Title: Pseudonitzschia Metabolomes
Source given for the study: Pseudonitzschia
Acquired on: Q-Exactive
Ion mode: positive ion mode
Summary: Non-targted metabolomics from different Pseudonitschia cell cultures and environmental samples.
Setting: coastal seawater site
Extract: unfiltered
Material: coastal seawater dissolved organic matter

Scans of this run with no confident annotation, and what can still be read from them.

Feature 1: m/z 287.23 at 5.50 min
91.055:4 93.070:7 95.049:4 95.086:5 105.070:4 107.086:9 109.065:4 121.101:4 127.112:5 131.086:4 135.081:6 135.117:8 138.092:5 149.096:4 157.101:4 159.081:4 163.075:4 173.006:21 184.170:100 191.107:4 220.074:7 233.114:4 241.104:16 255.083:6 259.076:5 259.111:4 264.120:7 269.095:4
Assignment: Not annotated.

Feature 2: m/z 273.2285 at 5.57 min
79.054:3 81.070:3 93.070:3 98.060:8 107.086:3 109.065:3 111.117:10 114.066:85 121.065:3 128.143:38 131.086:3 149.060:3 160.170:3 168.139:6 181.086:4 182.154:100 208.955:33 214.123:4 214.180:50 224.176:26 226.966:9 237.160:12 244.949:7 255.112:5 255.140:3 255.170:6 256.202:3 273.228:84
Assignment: By mass alone: 168.139 C10H18NO+, 128.143 C8H18N+, 114.066 C4H8N3O+, 111.117 C8H15+, 98.060 C5H8NO+.

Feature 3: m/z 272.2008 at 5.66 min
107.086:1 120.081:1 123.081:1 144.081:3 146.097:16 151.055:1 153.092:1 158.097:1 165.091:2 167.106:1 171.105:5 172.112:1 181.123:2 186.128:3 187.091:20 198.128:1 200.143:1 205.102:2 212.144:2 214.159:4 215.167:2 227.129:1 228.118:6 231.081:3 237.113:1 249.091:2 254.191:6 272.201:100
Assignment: By mass alone: 172.112 C12H14N+, 146.097 C10H12N+, 144.081 C10H10N+, 120.081 C8H10N+, 107.086 C8H11+.

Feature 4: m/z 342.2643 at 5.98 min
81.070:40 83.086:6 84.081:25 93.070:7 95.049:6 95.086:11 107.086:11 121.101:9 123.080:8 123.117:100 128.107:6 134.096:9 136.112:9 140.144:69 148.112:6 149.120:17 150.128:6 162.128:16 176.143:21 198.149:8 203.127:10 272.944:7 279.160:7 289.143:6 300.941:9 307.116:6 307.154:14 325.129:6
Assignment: By mass alone: 140.144 C9H18N+, 134.096 C9H12N+, 123.117 C9H15+, 121.101 C9H13+, 107.086 C8H11+, 95.086 C7H11+, 84.081 C5H10N+, 81.070 C6H9+. Often a marker: 84.081 (lysine or pipecolate immonium); isomers are possible.

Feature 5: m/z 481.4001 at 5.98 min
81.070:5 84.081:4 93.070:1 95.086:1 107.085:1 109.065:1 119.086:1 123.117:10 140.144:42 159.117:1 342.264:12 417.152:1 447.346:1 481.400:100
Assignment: By mass alone: 140.144 C9H18N+, 123.117 C9H15+, 84.081 C5H10N+, 81.070 C6H9+.

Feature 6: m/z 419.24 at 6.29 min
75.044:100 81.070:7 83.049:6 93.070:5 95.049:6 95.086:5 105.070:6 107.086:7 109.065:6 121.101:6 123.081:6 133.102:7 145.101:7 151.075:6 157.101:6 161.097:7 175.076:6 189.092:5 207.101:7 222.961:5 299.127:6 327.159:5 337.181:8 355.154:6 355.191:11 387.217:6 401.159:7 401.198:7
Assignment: By mass alone: 157.101 C12H13+, 145.101 C11H13+, 133.102 C10H13+, 107.086 C8H11+, 95.049 C6H7O+, 83.049 C5H7O+, 81.070 C6H9+, 75.044 C3H7O2+.

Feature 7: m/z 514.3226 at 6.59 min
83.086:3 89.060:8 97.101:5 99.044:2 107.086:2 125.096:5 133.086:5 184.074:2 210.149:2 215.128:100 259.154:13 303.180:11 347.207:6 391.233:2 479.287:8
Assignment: By mass alone: 133.086 C6H13O3+, 89.060 C4H9O2+.

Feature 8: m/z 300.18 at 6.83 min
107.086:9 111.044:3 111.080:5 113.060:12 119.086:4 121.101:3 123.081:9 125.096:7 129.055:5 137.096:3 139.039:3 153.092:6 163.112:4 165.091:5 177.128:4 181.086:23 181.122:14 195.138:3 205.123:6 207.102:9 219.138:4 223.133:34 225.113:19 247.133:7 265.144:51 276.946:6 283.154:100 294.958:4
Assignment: By mass alone: 153.092 C9H13O2+, 129.055 C6H9O3+, 125.096 C8H13O+, 123.081 C8H11O+, 113.060 C6H9O2+, 107.086 C8H11+.

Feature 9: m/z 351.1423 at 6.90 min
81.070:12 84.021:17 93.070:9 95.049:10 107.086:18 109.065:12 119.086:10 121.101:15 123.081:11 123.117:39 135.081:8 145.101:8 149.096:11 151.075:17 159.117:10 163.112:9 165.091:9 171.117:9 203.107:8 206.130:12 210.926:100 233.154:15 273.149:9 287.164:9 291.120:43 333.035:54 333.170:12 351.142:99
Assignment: By mass alone: 149.096 C10H13O+, 123.117 C9H15+, 123.081 C8H11O+, 121.101 C9H13+, 109.065 C7H9O+, 107.086 C8H11+, 95.049 C6H7O+, 81.070 C6H9+.

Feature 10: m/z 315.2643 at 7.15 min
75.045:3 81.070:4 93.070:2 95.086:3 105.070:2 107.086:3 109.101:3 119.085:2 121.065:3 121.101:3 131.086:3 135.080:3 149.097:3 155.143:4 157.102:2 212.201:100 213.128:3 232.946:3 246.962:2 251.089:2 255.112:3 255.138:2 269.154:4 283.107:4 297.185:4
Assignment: No confident match or formula.

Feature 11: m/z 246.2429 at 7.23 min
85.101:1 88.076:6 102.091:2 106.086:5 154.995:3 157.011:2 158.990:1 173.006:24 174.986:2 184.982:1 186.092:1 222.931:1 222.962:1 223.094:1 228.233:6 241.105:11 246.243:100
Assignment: By mass alone: 106.086 C4H12NO2+, 102.091 C5H12NO+, 88.076 C4H10NO+.

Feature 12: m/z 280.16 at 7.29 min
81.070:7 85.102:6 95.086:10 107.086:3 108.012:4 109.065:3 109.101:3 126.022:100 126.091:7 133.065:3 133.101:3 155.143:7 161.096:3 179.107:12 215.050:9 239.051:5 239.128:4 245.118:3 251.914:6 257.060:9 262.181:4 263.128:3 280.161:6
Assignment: By mass alone: 85.102 C6H13+.

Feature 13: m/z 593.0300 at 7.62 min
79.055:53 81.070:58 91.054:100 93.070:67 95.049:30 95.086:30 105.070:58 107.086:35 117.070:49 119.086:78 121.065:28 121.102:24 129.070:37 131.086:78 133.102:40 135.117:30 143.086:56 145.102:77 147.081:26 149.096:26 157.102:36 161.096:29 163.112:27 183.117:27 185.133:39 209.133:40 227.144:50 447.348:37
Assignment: By mass alone: 145.102 C11H13+, 143.086 C11H11+, 131.086 C10H11+, 119.086 C9H11+, 105.070 C8H9+, 93.070 C7H9+, 91.054 C7H7+, 81.070 C6H9+. Often a marker: 91.054 (benzyl or tropylium); isomers are possible.

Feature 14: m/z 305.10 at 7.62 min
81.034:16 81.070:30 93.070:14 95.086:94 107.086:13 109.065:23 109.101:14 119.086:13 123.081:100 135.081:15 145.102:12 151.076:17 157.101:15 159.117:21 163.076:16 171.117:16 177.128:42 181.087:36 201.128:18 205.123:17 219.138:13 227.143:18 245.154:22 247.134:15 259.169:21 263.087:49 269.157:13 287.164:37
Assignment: By mass alone: 157.101 C12H13+, 135.081 C9H11O+, 123.081 C8H11O+, 109.065 C7H9O+, 95.086 C7H11+, 93.070 C7H9+, 81.070 C6H9+, 81.034 C5H5O+.

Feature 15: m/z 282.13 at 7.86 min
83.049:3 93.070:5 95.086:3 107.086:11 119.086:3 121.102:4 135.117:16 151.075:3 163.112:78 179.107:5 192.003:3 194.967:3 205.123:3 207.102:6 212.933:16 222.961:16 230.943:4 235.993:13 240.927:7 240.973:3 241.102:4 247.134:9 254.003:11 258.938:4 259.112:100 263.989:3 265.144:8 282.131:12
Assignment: By mass alone: 107.086 C8H11+, 93.070 C7H9+.

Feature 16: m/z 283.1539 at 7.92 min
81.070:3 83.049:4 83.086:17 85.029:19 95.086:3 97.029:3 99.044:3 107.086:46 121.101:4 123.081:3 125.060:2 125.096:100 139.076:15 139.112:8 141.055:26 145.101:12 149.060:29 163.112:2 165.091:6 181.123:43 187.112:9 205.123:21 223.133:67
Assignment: By mass alone: 145.101 C11H13+, 141.055 C7H9O3+, 139.112 C9H15O+, 125.096 C8H13O+, 107.086 C8H11+, 85.029 C4H5O2+, 83.086 C6H11+.

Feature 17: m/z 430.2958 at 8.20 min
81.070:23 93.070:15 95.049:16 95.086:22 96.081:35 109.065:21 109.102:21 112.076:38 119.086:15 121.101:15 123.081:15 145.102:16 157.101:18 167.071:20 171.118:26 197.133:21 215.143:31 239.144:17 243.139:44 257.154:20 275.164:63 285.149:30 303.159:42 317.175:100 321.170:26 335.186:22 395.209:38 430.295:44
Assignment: By mass alone: 171.118 C13H15+, 167.071 C9H11O3+, 112.076 C6H10NO+, 109.102 C8H13+, 109.065 C7H9O+, 96.081 C6H10N+, 95.086 C7H11+, 81.070 C6H9+.

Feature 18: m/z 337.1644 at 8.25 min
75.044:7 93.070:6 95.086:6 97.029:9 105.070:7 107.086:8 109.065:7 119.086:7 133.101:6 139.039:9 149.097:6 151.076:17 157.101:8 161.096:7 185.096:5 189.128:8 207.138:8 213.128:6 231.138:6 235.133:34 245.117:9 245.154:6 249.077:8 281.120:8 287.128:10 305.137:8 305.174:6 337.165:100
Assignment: By mass alone: 157.101 C12H13+, 139.039 C7H7O3+, 119.086 C9H11+, 109.065 C7H9O+, 107.086 C8H11+, 105.070 C8H9+, 97.029 C5H5O2+, 75.044 C3H7O2+.

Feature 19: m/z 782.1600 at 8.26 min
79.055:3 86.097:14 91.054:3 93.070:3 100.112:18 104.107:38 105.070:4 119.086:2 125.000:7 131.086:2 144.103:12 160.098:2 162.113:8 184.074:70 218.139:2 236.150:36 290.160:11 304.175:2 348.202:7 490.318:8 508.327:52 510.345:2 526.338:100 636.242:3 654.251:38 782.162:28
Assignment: By mass alone: 144.103 C7H14NO2+, 104.107 C5H14NO+, 100.112 C6H14N+, 86.097 C5H12N+. Often a marker: 104.107 (choline); isomers are possible.
